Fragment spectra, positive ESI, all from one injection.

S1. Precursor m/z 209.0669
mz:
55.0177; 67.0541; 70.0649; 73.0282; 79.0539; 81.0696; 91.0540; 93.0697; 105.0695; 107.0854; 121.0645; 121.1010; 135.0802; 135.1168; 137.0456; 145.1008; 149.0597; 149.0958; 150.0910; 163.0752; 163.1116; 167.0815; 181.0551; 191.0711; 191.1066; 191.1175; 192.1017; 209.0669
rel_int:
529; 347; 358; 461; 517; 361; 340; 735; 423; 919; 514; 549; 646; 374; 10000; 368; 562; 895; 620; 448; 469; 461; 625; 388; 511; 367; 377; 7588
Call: Tentatively 3-(6-oxo-1H-purin-9-yl)propanoic acid, O=C(O)CCn1cnc2c(=O)[nH]cnc21 or a related isomer (C8H8N4O3, [M+H]+). Estimated probability 0.50. Retention time: 1.3 min.
Assigned peaks: 209.0669: C8H9N4O3+ (precursor); 137.0456: C5H5N4O+ (C3H4O2 lost); 79.0539: C6H7+; 73.0282: C3H5O2+; 55.0177: C3H3O+
Candidates for C8H8N4O3 [M+H]+, with the chance of each: 3-(6-oxo-1H-purin-9-yl)propanoic acid, O=C(O)CCn1cnc2c(=O)[nH]cnc21, p=29%; other, p=71%

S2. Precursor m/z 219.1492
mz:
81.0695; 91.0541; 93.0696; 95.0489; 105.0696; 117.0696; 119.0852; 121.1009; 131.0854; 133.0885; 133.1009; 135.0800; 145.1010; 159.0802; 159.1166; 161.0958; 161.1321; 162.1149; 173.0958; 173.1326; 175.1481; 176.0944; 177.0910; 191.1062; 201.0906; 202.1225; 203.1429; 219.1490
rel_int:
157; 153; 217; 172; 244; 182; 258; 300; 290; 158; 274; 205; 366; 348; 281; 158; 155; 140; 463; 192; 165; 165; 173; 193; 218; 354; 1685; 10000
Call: Tentative composition C13H19N2O+. Estimated probability 0.68. Retention time: 1.2 min.
Assigned peaks: 219.1490: C13H19N2O+ (precursor); 202.1225: C13H16NO+ (NH3 lost); 173.0958: C12H13O+ (CH6N2 lost); 161.1321: C12H17+ (CH2N2O lost); 161.0958: C11H13O+ (C2H6N2 lost); 159.1166: C12H15+ (CH4N2O lost); 159.0802: C11H11O+ (C2H8N2 lost); 145.1010: C11H13+ (C2H6N2O lost); 135.0800: C9H11O+ (C4H8N2 lost); 133.1009: C10H13+ (C3H6N2O lost); 131.0854: C10H11+ (C3H8N2O lost); 121.1009: C9H13+ (C4H6N2O lost); 119.0852: C9H11+; 117.0696: C9H9+; 105.0696: C8H9+; 95.0489: C6H7O+; 93.0696: C7H9+; 91.0541: C7H7+; 81.0695: C6H9+

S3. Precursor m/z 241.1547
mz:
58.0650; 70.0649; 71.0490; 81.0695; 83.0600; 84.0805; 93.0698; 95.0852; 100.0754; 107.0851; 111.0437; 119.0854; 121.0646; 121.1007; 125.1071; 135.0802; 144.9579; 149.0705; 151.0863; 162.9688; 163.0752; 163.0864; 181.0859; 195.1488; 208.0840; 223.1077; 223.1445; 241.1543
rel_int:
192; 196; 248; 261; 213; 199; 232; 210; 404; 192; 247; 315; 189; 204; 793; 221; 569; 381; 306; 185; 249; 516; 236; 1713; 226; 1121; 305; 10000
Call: Likely formula C12H20N2O3 ([M+H]+, ion C12H21N2O3+). Estimated probability 0.79. Retention time: 1.2 min.
Assigned peaks: 241.1543: C12H21N2O3+ (precursor); 223.1445: C12H19N2O2+ (H2O lost); 195.1488: C11H19N2O+ (CH2O2 lost); 181.0859: C10H13O3+ (C2H8N2 lost); 163.0864: C9H11N2O+ (C3H10O2 lost); 163.0752: C10H11O2+ (C2H10N2O lost); 151.0863: C8H11N2O+ (C4H10O2 lost); 135.0802: C9H11O+; 125.1071: C7H13N2+; 121.1007: C9H13+; 121.0646: C8H9O+; 119.0854: C9H11+; 111.0437: C6H7O2+; 107.0851: C8H11+; 100.0754: C5H10NO+; 95.0852: C7H11+; 93.0698: C7H9+; 84.0805: C5H10N+; 83.0600: C4H7N2+; 81.0695: C6H9+; 71.0490: C4H7O+; 70.0649: C4H8N+; 58.0650: C3H8N+

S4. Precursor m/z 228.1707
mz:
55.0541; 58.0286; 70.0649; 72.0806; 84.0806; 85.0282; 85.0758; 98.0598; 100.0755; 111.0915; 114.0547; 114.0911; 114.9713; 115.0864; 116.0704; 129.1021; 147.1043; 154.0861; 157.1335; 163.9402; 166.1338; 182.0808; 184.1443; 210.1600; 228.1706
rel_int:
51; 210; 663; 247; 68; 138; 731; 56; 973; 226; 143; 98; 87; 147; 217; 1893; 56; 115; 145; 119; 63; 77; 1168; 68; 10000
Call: Tentative composition C11H22N3O2+. The call may need more than this one scan. Estimated probability 0.73. Retention time: 1.0 min.
Assigned peaks: 228.1706: C11H22N3O2+ (precursor); 184.1443: C9H18N3O+ (C2H4O lost); 157.1335: C8H17N2O+ (C3H5NO lost); 154.0861: C8H12NO2+ (C3H10N2 lost); 129.1021: C6H13N2O+ (C5H9NO lost); 116.0704: C5H10NO2+; 115.0864: C5H11N2O+; 114.0911: C6H12NO+; 114.0547: C5H8NO2+; 111.0915: C6H11N2+; 100.0755: C5H10NO+; 85.0758: C4H9N2+; 85.0282: C4H5O2+; 72.0806: C4H10N+; 70.0649: C4H8N+; 58.0286: C2H4NO+

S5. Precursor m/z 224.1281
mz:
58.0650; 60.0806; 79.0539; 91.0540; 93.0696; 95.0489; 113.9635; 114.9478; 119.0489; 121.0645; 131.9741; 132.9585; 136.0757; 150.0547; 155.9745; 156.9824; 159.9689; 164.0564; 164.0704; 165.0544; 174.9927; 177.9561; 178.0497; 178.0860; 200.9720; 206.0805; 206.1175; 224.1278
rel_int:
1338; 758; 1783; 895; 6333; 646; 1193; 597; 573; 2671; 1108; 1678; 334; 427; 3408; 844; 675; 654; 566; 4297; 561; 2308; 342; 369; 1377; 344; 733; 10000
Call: Tentative composition C12H18NO3+. Estimated probability 0.82. Retention time: 1.2 min.
Assigned peaks: 224.1278: C12H18NO3+ (precursor); 206.1175: C12H16NO2+ (H2O lost); 178.0860: C10H12NO2+ (C2H6O lost); 165.0544: C9H9O3+ (C3H9N lost); 164.0704: C9H10NO2+ (C3H8O lost); 150.0547: C8H8NO2+ (C4H10O lost); 136.0757: C8H10NO+ (C4H8O2 lost); 121.0645: C8H9O+; 119.0489: C8H7O+; 95.0489: C6H7O+; 93.0696: C7H9+; 91.0540: C7H7+; 79.0539: C6H7+; 60.0806: C3H10N+; 58.0650: C3H8N+

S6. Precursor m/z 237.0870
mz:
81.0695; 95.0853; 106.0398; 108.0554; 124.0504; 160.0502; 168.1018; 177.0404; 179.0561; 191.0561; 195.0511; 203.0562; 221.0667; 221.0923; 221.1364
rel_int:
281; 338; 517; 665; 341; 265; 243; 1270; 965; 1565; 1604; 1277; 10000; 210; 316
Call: Small ions: 108.0554 C5H6N3+, 106.0398 C5H4N3+. No formula scored well. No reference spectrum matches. Retention time: 1.2 min.

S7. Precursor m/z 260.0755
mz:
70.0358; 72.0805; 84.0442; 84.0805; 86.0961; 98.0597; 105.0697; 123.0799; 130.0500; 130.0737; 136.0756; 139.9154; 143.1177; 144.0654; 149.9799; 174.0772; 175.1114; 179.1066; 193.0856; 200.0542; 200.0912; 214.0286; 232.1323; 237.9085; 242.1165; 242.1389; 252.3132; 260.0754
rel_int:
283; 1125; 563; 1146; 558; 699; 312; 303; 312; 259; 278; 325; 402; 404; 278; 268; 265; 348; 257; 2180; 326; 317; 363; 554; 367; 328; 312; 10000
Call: Likely formula C9H11N5O3 ([M+Na]+, ion C9H11N5NaO3+). Likely class: Pteridines and derivatives. Another ion of the same compound would help confirm this. Estimated probability 0.90. Retention time: 1.1 min.
Assigned peaks: 260.0754: C9H11N5NaO3+ (precursor); 200.0542: C7H7N5NaO+ (C2H4O2 lost); 174.0772: C8H8N5+ (CH3NaO3 lost); 144.0654: C6H10NO3+; 130.0500: C5H8NO3+; 98.0597: C5H8NO+; 84.0805: C5H10N+; 84.0442: C4H6NO+

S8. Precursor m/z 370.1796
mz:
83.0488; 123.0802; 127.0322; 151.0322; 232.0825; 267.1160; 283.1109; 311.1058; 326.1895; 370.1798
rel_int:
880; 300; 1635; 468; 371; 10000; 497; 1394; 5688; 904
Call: Losses from the precursor: CO2 to 326.1895, C3H9N to 311.1058. Ranked ion formulas (unconfirmed): C17H28N3O4S+ (score 0.77, explains 83%); C25H24NO2+ (score 0.23, explains 71%). The first would be C17H27N3O4S as [M+H]+. If C17H28N3O4S+: main product ions: 326.1895 C16H28N3O2S+, 311.1058 C14H19N2O4S+, 283.1109 C13H19N2O3S+, 267.1160 C13H19N2O2S+, 151.0322 C7H7N2S+, 127.0322 C5H7N2S+, 83.0488 C5H7O+. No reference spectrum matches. Retention time: 1.1 min.

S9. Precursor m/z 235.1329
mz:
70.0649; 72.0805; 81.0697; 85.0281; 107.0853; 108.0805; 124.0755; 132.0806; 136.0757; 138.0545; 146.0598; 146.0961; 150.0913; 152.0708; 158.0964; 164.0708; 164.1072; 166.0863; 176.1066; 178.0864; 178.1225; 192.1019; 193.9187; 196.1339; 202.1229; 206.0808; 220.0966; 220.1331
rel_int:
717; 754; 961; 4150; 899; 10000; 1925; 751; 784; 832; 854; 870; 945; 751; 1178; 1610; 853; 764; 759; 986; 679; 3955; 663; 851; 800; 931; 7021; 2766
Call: Tentative composition C14H19O3+. Another ion of the same compound would help confirm this. Some main peaks are unassigned, so the spectrum may be mixed. Retention time: 1.3 min.

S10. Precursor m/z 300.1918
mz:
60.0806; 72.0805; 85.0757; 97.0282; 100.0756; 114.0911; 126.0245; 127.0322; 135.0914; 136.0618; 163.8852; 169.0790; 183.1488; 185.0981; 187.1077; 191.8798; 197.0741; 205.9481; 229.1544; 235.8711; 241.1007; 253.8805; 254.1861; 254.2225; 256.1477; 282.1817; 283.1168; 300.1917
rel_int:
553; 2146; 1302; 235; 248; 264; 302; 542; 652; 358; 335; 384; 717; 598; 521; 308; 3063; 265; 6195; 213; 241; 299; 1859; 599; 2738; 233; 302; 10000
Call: The ion is C14H26N3O4+. This scan alone may not settle the call. Estimated probability 0.92. Retention time: 1.1 min.
Assigned peaks: 300.1917: C14H26N3O4+ (precursor); 254.1861: C13H24N3O2+ (CH2O2 lost); 229.1544: C11H21N2O3+ (C3H5NO lost); 187.1077: C8H15N2O3+; 183.1488: C10H19N2O+; 135.0914: C8H11N2+; 114.0911: C6H12NO+; 100.0756: C5H10NO+; 85.0757: C4H9N2+; 72.0805: C4H10N+; 60.0806: C3H10N+

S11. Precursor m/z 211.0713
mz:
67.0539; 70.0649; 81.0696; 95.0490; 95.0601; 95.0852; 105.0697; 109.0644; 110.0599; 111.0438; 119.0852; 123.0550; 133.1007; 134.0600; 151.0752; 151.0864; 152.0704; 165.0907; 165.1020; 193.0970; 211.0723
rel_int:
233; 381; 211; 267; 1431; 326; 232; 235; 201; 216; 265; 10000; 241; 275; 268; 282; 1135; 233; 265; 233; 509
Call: Tentative composition C9H11N2O4+. Estimated probability 0.77. Retention time: 1.2 min.
Assigned peaks: 211.0723: C9H11N2O4+ (precursor); 152.0704: C8H10NO2+ (CHNO2 lost); 123.0550: C6H7N2O+ (C3H4O3 lost); 95.0601: C5H7N2+

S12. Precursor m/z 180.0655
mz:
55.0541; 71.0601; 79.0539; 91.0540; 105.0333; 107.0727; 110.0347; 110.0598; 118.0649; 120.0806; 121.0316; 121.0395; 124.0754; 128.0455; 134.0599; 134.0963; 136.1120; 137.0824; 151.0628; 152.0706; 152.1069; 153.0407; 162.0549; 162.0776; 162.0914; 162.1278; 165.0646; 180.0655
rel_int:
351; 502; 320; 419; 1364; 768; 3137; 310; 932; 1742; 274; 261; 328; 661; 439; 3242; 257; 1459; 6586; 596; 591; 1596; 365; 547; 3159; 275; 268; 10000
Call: Likely formula C9H9NO3 ([M+H]+, ion C9H10NO3+). Retention time: 1.2 min.

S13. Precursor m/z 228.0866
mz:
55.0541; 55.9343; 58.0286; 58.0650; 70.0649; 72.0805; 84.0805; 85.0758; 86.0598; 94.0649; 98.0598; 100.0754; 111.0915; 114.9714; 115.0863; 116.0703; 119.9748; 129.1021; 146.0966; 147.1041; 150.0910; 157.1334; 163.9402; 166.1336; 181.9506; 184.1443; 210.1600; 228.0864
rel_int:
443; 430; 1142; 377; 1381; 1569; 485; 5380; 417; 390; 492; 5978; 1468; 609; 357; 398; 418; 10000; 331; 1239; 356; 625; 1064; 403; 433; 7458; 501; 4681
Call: The ion is C10H14NO5+. Another ion of the same compound would help confirm this. Retention time: 1.1 min.

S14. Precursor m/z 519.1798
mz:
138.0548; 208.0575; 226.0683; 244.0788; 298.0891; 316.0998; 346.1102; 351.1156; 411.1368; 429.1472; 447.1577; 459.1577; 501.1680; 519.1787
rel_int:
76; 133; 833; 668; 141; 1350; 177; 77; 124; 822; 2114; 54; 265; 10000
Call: Likely (NAG)(NAM)-None, CC(=O)NC1C(OC2C(CO)OC(O)C(NC(C)=O)C2OC(C)C(=O)O)OC(CO)C(O)C1O (C19H32N2O13, [M+Na]+). Likely class: Organooxygen compounds. Estimated probability 0.75. Retention time: 1.1 min.
Assigned peaks: 519.1787: C19H32N2NaO13+ (precursor); 501.1680: C19H30N2NaO12+ (H2O lost); 447.1577: C16H28N2NaO11+ (C3H4O2 lost); 429.1472: C16H26N2NaO10+ (C3H6O3 lost); 411.1368: C16H24N2NaO9+; 346.1102: C12H21NNaO9+; 316.0998: C11H19NNaO8+; 298.0891: C11H17NNaO7+; 244.0788: C8H15NNaO6+; 226.0683: C8H13NNaO5+; 208.0575: C8H11NNaO4+
Candidates for C19H32N2O13 [M+Na]+, with the chance of each: (NAG)(NAM)-None, CC(=O)NC1C(OC2C(CO)OC(O)C(NC(C)=O)C2OC(C)C(=O)O)OC(CO)C(O)C1O, p=75%; CC(=O)NC(C=O)C(OC(C)C(=O)O)C(OC1OC(CO)C(O)C(O)C1NC(C)=O)C(O)CO, p=10%; beta-MurNAc-(1->4)-GlcpNAc, CC(=O)NC1C(O)OC(CO)C(OC2OC(CO)C(O)C(OC(C)C(=O)O)C2NC(C)=O)C1O, p=3%; other, p=12%

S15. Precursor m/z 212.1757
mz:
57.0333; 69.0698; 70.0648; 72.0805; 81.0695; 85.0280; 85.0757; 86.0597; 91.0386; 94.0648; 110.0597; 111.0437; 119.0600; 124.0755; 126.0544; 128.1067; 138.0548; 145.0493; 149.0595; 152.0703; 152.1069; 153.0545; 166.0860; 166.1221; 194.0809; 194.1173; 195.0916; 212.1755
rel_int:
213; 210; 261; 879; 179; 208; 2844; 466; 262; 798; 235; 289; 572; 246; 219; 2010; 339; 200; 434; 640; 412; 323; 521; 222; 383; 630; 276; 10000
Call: Tentative composition C11H22N3O+. The call may need more than this one scan. Estimated probability 0.71. Retention time: 1.3 min.
Assigned peaks: 212.1755: C11H22N3O+ (precursor); 166.1221: C10H16NO+ (CH6N2 lost); 152.1069: C9H14NO+ (C2H8N2 lost); 128.1067: C7H14NO+ (C4H8N2 lost); 124.0755: C7H10NO+ (C4H12N2 lost); 110.0597: C6H8NO+; 94.0648: C6H8N+; 86.0597: C4H8NO+; 85.0757: C4H9N2+; 81.0695: C6H9+; 72.0805: C4H10N+; 70.0648: C4H8N+; 69.0698: C5H9+; 57.0333: C3H5O+

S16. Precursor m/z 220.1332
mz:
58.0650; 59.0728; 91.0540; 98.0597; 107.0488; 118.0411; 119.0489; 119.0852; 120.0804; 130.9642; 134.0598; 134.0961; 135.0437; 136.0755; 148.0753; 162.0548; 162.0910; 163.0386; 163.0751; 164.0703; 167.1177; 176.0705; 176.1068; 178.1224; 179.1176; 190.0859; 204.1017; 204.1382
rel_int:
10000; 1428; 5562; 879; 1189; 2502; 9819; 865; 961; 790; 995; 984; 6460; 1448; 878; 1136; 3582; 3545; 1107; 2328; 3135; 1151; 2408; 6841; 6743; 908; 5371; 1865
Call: Tentative composition C13H18NO2+. Estimated probability 0.79. Retention time: 1.3 min.
Assigned peaks: 204.1017: C12H14NO2+ (CH4 lost); 190.0859: C11H12NO2+ (C2H6 lost); 178.1224: C11H16NO+ (C2H2O lost); 176.1068: C11H14NO+ (C2H4O lost); 176.0705: C10H10NO2+ (C3H8 lost); 164.0703: C9H10NO2+ (C4H8 lost); 163.0751: C10H11O2+ (C3H7N lost); 162.0910: C10H12NO+ (C3H6O lost); 162.0548: C9H8NO2+ (C4H10 lost); 148.0753: C9H10NO+ (C4H8O lost); 136.0755: C8H10NO+ (C5H8O lost); 135.0437: C8H7O2+ (C5H11N lost); 134.0961: C9H12N+ (C4H6O2 lost); 134.0598: C8H8NO+ (C5H10O lost); 120.0804: C8H10N+; 119.0852: C9H11+; 119.0489: C8H7O+; 118.0411: C8H6O+•; 107.0488: C7H7O+; 98.0597: C5H8NO+; 91.0540: C7H7+; 58.0650: C3H8N+

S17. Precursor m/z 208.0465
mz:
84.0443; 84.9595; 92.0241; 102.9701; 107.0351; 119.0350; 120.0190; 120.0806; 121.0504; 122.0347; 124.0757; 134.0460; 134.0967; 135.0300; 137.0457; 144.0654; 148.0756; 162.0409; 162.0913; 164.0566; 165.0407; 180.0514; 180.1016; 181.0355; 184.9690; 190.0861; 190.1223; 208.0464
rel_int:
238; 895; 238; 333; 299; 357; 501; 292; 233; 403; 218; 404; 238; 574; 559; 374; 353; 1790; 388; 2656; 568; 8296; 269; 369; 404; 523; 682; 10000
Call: [M+H]+ of C7H5N5O3; best candidate, uncertain: Pterin-6-carboxylic acid, N=c1nc(O)c2nc(C(=O)O)cnc2[nH]1. Likely class: Pteridines and derivatives. Estimated probability 0.55. Retention time: 1.3 min.
Assigned peaks: 208.0464: C7H6N5O3+ (precursor); 181.0355: C6H5N4O3+ (HCN lost); 180.0514: C6H6N5O2+ (CO lost); 165.0407: C6H5N4O2+ (HNCO lost); 164.0566: C6H6N5O+ (CO2 lost); 162.0409: C6H4N5O+ (CH2O2 lost); 137.0457: C5H5N4O+ (C2HNO2 lost); 135.0300: C5H3N4O+ (C2H3NO2 lost); 134.0460: C5H4N5+ (C2H2O3 lost); 122.0347: C5H4N3O+ (C2H2N2O2 lost); 119.0350: C5H3N4+ (C2H3NO3 lost)
Candidates for C7H5N5O3 [M+H]+, with the chance of each: Pterin-6-carboxylic acid, N=c1nc(O)c2nc(C(=O)O)cnc2[nH]1, p=55%; 2-amino-4-hydroxypteridine-7-carboxylic acid, Nc1nc(O)c2ncc(C(=O)O)nc2n1, p=25%; other, p=20%

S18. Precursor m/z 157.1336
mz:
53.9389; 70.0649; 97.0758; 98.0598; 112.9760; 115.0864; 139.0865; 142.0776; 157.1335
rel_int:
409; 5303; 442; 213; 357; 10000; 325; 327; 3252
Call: Likely formula C8H16N2O ([M+H]+, ion C8H17N2O+). Estimated probability 0.85. Retention time: 1.3 min.
Assigned peaks: 157.1335: C8H17N2O+ (precursor); 115.0864: C5H11N2O+ (C3H6 lost); 97.0758: C5H9N2+ (C3H8O lost); 70.0649: C4H8N+ (C4H9NO lost)

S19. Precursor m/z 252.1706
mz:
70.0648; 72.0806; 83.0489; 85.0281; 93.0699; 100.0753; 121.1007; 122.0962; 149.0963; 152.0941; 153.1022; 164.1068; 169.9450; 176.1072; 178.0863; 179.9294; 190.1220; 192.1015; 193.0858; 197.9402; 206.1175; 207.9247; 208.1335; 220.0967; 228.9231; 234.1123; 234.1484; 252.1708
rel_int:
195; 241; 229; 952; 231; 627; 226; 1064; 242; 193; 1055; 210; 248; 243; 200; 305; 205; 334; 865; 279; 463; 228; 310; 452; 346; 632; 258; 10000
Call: Tentative composition C13H22N3O2+. The call may need more than this one scan. Estimated probability 0.67. Retention time: 1.2 min.
Assigned peaks: 252.1708: C13H22N3O2+ (precursor); 208.1335: C12H18NO2+ (CH4N2 lost); 206.1175: C12H16NO2+ (CH6N2 lost); 192.1015: C11H14NO2+ (C2H8N2 lost); 190.1220: C12H16NO+ (CH6N2O lost); 178.0863: C10H12NO2+ (C3H10N2 lost); 176.1072: C11H14NO+ (C2H8N2O lost); 164.1068: C10H14NO+ (C3H8N2O lost); 153.1022: C8H13N2O+ (C5H9NO lost); 152.0941: C8H12N2O+•; 149.0963: C10H13O+; 122.0962: C8H12N+; 121.1007: C9H13+; 100.0753: C5H10NO+; 93.0699: C7H9+; 85.0281: C4H5O2+; 83.0489: C5H7O+; 72.0806: C4H10N+; 70.0648: C4H8N+

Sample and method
Instrument: Orbitrap Fusion Lumos
This injection: method: positive mode, MS2, Orbitrap Fusion Lumos; material: algal extract
Data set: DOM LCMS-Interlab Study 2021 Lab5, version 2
